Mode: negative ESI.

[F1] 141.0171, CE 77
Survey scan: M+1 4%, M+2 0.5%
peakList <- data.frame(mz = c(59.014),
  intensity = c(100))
Best ion formula, uncertain: C4H6NaO4-. This ion alone may not settle the call. RT 1058 s.
Annotated peaks: 59.014 C2H3O2- (loss of C2H3NaO2)

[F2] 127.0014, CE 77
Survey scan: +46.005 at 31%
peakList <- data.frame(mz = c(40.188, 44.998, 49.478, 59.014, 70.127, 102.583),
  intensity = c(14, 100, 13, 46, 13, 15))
Likely salt cluster ion: C3H4O4Na-. RT 1058 s.

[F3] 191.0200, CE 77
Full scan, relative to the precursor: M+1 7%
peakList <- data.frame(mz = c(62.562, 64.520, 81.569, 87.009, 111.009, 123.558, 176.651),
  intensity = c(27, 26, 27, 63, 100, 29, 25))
Likely Citric acid, O=C(O)CC(O)(CC(=O)O)C(=O)O (C6H8O7, [M-H]-). Likely class: Carboxylic acids and derivatives. A better scan would help confirm this. RT 1058 s.
Annotated peaks: 111.009 C5H3O3- (loss of CH4O4); 87.009 C3H3O3-
Chance of each structure for C6H8O7 [M-H]-: Citric acid, O=C(O)CC(O)(CC(=O)O)C(=O)O 0.82; other 0.18

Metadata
Organism or sample type: Escherichia coli
Acquired on: Thermo Orbitrap Exploris 240
Sample: time: 0 h; dose: 4x MIC; strain: clinical isolate; material: bacterial cell pellet
Project: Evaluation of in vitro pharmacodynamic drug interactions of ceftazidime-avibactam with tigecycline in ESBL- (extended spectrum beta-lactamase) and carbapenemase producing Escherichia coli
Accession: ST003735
